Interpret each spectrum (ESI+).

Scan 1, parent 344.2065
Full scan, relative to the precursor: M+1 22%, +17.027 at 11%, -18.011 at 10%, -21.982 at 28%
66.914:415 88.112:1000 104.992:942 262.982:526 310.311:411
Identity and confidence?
Best ion formula, uncertain: C17H30NO6+. This scan alone may not settle the call. Some main peaks are unassigned, so the spectrum may be mixed. Eluted at 1599 s. Energy setting: 30.

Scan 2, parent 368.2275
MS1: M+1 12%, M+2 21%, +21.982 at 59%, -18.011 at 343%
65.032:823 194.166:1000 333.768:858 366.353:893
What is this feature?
Best ion formula, uncertain: C16H34NO8+. This ion alone may not settle the call. Some main peaks are unassigned, so the spectrum may be mixed. Eluted at 1595 s. Energy setting: 30.

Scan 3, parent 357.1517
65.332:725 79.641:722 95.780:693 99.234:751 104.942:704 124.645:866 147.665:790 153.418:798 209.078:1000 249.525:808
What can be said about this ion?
Best ion formula, uncertain: C15H26NaO8+. This ion alone may not settle the call. Some main peaks are unassigned, so the spectrum may be mixed. The spectrum may be mixed. Eluted at 1595 s. Energy setting: 30.

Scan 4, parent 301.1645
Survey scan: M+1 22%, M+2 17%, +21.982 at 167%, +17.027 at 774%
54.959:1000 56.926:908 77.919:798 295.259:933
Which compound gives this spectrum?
Best ion formula, uncertain: C15H25O6+. This ion alone may not settle the call. Some main peaks are unassigned, so the spectrum may be mixed. Eluted at 1598 s. Energy setting: 30.

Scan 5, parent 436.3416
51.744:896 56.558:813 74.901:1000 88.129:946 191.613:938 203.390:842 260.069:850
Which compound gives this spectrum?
Best ion formula, uncertain: C26H46NO4+. This scan alone may not settle the call. Some main peaks are unassigned, so the spectrum may be mixed. The spectrum may be mixed. Eluted at 1597 s. Energy setting: 30.

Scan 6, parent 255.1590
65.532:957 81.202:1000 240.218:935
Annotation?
Best ion formula, uncertain: C14H23O4+. This scan alone may not settle the call. Some main peaks are unassigned, so the spectrum may be mixed. The spectrum may be mixed. Eluted at 1598 s. Energy setting: 30.

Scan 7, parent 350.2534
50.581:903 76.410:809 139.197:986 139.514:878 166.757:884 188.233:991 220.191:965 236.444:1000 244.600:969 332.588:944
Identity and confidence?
Best ion formula, uncertain: C17H36NO6+. This ion alone may not settle the call. Some main peaks are unassigned, so the spectrum may be mixed. The spectrum may be mixed. Eluted at 1595 s. Energy setting: 30.

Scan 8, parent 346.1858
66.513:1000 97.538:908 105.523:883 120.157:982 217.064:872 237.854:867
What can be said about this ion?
Best ion formula, uncertain: C16H28NO7+. This scan alone may not settle the call. Some main peaks are unassigned, so the spectrum may be mixed. The spectrum may be mixed. Eluted at 1596 s. Energy setting: 30.

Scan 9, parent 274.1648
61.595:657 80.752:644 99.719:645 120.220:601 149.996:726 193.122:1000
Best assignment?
Ion formula C13H24NO5+; adduct and structure open. This scan alone may not settle the call. The spectrum may be mixed. Eluted at 1598 s. Energy setting: 30.

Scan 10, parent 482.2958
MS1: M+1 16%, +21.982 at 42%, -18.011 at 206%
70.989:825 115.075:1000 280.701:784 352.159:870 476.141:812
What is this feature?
Best ion formula, uncertain: C22H44NO10+. This ion alone may not settle the call. Some main peaks are unassigned, so the spectrum may be mixed. Eluted at 1598 s. Energy setting: 30.

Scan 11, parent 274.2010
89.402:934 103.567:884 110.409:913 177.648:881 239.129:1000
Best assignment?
Ion formula C14H28NO4+; adduct and structure open. This scan alone may not settle the call. Some main peaks are unassigned, so the spectrum may be mixed. The spectrum may be mixed. Eluted at 1597 s. Energy setting: 30.

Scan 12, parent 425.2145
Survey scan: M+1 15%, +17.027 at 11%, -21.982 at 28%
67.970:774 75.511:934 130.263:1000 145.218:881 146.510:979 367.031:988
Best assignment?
Best ion formula, uncertain: C20H34NaO8+. This ion alone may not settle the call. Some main peaks are unassigned, so the spectrum may be mixed. Eluted at 1594 s. Energy setting: 30.

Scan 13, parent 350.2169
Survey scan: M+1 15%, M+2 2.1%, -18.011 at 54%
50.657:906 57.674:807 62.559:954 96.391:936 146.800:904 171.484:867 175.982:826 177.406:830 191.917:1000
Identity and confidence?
Ion formula C16H32NO7+; adduct and structure open. This scan alone may not settle the call. Some main peaks are unassigned, so the spectrum may be mixed. Eluted at 1596 s. Energy setting: 30.

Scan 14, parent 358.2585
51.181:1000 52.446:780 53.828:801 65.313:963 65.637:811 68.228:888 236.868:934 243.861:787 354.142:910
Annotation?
Best ion formula, uncertain: C19H36NO5+. This ion alone may not settle the call. Some main peaks are unassigned, so the spectrum may be mixed. The spectrum may be mixed. Eluted at 1594 s. Energy setting: 30.

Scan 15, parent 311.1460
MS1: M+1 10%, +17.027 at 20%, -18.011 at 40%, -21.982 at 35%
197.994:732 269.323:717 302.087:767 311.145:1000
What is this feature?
Best ion formula, uncertain: C14H24NaO6+. This scan alone may not settle the call. Some main peaks are unassigned, so the spectrum may be mixed. Eluted at 1596 s. Energy setting: 30.

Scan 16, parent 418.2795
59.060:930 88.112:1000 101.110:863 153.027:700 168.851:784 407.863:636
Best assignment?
Best ion formula, uncertain: C21H40NO7+. This ion alone may not settle the call. Some main peaks are unassigned, so the spectrum may be mixed. The spectrum may be mixed. Eluted at 1599 s. Energy setting: 30.

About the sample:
Organism or sample type: Caenorhabditis elegans
Mass spectrometer: Thermo Orbitrap ID-X Tribrid
Method: positive mode lipidomics, C18
Genotype: wild type
Material: whole worms (day 1 adults)
Medium: NGM plates with OP50, 51 mM NaCl
Time: day 1 adult
This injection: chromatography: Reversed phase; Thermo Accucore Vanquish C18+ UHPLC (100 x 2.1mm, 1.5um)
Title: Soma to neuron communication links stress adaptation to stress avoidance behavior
